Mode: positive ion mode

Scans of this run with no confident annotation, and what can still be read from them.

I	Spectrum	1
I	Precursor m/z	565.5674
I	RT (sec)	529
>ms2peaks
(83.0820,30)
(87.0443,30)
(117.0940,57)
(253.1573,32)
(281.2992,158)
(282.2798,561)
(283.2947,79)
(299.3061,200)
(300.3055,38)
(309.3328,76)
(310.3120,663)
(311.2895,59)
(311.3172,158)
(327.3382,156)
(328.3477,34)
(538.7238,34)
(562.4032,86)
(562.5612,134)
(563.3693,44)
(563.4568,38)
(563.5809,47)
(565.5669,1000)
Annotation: Tentative composition C36H73N2O2+.

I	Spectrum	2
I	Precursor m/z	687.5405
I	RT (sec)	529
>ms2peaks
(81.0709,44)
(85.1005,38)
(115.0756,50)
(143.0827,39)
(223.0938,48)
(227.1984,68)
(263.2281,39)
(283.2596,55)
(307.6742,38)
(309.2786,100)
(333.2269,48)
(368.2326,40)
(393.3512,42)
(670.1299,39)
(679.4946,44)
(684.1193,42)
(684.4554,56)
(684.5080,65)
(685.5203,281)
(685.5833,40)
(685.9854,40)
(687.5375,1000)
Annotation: By mass alone: 115.0756 C6H11O2+, 85.1005 C6H13+.

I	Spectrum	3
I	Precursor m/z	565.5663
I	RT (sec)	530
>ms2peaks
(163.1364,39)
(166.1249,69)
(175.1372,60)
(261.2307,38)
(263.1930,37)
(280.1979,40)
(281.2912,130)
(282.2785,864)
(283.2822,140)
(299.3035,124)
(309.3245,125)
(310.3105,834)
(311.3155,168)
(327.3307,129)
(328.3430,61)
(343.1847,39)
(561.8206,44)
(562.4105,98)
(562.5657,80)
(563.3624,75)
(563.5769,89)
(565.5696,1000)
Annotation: Candidate ion formulas, none certain: C36H73N2O2+ (score 0.31, explains 43%).

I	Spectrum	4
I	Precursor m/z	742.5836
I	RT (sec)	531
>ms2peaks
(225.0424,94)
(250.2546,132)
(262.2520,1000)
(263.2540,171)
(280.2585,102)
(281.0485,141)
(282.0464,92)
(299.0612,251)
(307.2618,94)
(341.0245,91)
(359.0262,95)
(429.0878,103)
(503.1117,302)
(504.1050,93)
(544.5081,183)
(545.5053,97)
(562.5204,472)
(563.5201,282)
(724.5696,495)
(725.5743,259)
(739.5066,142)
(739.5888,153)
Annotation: Losses from the precursor: H2O to 724.5696, C6H12O6 to 562.5204.

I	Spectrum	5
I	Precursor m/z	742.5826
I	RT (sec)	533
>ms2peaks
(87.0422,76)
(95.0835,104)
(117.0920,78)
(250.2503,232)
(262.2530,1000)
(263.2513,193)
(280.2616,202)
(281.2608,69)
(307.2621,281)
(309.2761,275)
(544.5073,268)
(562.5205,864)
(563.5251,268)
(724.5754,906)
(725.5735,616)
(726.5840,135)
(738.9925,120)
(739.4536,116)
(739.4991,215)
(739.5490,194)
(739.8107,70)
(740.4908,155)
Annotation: Tentative composition C42H80NO9+. This scan alone may not settle the call.

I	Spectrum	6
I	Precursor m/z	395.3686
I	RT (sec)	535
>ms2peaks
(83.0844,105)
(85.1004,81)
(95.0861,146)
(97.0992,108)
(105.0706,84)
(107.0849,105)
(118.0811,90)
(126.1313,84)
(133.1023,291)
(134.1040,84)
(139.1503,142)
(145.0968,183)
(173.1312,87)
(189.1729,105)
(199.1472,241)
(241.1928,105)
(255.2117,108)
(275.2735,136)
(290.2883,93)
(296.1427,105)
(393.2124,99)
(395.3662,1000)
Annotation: Tentative composition C29H47+. This scan alone may not settle the call.

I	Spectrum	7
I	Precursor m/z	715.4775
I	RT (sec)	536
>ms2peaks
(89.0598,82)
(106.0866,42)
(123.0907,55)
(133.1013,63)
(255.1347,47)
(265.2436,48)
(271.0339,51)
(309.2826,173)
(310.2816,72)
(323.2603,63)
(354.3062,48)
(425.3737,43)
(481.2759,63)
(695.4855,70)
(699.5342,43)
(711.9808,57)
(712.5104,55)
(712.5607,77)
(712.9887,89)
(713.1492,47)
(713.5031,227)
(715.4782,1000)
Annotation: By mass alone: 133.1013 C10H13+, 123.0907 C7H11N2+, 106.0866 C4H12NO2+, 89.0598 C4H9O2+. Possible markers: 89.0598 (polyethylene glycol unit).

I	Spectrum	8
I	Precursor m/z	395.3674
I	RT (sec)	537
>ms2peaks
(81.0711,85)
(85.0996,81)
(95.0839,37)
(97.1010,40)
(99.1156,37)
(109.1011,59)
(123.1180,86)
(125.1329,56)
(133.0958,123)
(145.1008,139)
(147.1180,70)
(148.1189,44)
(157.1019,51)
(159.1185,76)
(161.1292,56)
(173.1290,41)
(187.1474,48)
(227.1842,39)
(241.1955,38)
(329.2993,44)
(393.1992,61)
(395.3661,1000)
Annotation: The ion is C29H47+.

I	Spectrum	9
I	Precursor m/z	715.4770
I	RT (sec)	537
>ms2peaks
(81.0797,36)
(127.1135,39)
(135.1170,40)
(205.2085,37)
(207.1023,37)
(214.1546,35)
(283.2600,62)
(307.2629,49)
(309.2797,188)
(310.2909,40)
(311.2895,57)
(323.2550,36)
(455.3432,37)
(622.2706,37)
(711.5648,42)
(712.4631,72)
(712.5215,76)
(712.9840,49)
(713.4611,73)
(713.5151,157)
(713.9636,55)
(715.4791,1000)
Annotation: Tentative composition C42H67O9+.

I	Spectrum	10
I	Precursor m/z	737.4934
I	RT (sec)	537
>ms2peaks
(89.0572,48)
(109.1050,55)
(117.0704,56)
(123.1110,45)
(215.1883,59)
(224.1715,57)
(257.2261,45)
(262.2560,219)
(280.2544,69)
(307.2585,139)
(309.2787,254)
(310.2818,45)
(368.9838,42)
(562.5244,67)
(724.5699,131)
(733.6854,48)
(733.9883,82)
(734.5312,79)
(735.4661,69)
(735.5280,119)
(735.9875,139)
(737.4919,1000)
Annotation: By mass alone: 117.0704 C9H9+.

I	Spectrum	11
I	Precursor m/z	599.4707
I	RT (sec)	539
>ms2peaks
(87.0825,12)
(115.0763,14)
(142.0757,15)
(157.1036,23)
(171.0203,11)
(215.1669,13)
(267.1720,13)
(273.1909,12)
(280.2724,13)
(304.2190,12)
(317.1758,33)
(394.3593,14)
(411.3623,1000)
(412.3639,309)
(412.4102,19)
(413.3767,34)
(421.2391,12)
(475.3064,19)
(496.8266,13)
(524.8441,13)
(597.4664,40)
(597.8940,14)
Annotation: The ion is C38H63O5+. This scan alone may not settle the call. Confidence 0.91.
Peak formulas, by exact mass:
  411.3623: C29H47O+ (C9H16O4 lost)

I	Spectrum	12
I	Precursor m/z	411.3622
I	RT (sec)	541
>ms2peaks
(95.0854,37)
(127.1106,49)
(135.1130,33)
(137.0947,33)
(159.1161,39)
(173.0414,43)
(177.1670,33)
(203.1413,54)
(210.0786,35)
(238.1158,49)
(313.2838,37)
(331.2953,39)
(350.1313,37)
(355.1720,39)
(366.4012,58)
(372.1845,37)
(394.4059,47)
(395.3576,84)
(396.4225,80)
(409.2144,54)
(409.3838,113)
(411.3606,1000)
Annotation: The ion is C29H47O+. This scan alone may not settle the call.

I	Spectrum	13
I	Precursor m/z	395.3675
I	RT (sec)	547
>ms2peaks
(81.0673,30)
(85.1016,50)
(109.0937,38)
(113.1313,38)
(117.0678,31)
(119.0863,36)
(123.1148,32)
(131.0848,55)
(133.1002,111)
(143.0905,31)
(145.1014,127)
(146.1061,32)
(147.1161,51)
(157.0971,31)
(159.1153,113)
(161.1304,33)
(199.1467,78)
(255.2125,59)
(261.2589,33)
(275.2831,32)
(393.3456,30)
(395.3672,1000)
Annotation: Tentative composition C29H47+.

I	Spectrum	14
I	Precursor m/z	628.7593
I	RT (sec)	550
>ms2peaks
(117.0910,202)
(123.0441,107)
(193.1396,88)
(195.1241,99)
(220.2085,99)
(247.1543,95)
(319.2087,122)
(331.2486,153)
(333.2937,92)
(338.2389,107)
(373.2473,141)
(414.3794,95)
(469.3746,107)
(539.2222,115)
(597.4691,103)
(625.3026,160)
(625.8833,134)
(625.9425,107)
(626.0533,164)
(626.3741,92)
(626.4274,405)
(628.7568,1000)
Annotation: By mass alone: 123.0441 C7H7O2+, 117.0910 C6H13O2+.

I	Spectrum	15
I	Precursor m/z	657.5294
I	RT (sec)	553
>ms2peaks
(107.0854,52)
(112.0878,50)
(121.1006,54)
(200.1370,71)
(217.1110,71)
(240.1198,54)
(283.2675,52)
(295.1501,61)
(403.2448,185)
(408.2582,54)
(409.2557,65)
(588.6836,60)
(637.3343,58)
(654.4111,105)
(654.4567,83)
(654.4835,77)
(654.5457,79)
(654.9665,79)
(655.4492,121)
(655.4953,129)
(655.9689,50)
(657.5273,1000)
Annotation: By mass alone: 121.1006 C9H13+, 107.0854 C8H11+.

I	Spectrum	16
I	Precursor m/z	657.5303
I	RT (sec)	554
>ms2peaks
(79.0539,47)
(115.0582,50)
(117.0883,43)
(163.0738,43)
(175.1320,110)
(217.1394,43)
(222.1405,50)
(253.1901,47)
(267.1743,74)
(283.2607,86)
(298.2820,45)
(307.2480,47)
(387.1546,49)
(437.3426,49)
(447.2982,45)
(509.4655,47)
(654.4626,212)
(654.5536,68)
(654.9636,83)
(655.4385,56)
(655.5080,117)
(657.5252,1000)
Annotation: By mass alone: 79.0539 C6H7+.

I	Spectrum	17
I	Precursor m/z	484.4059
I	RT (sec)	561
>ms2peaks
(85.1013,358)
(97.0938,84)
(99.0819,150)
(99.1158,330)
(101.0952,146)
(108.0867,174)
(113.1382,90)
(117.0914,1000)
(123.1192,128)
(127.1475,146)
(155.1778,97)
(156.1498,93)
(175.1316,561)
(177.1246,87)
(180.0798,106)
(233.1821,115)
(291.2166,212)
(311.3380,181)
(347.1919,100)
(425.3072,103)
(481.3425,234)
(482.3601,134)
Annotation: By mass alone: 127.1475 C9H19+, 117.0914 C6H13O2+, 99.1158 C7H15+, 85.1013 C6H13+.

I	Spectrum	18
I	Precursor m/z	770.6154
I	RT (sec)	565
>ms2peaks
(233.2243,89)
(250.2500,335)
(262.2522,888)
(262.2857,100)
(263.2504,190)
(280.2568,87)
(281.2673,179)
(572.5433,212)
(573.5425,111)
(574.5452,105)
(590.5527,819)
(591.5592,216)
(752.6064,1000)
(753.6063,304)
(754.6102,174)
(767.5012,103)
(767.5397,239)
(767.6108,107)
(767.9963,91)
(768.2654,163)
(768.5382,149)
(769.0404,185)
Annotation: The ion is C44H84NO9+. This scan alone may not settle the call.

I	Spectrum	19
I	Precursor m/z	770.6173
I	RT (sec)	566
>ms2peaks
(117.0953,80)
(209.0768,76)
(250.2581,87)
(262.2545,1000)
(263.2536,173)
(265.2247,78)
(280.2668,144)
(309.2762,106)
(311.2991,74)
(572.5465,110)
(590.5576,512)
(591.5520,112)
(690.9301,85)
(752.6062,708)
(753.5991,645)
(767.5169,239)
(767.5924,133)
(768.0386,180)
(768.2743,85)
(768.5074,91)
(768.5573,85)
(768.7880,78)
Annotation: Tentative composition C44H84NO9+. This scan alone may not settle the call.

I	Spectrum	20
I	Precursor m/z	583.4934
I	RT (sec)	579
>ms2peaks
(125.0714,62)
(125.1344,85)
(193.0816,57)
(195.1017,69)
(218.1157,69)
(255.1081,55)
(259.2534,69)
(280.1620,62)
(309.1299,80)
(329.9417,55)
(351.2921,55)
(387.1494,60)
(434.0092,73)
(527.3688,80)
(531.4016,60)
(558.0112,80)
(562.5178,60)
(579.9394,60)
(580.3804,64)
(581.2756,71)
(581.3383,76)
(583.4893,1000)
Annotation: Tentative composition C33H68NaO6+. This ion alone may not settle the call.

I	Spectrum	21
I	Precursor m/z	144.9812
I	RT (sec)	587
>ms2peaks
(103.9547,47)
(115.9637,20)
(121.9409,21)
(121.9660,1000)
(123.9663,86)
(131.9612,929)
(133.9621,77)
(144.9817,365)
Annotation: Likely inorganic or metal-containing ion. Confidence 0.80.

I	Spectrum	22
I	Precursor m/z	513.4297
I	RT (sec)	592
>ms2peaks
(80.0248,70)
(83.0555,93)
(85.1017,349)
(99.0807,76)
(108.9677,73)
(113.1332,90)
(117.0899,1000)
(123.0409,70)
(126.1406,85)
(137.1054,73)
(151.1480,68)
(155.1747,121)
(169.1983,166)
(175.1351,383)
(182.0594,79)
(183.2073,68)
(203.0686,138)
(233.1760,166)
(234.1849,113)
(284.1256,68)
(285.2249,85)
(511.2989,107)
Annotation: By mass alone: 151.1480 C11H19+, 99.0807 C6H11O+, 85.1017 C6H13+.
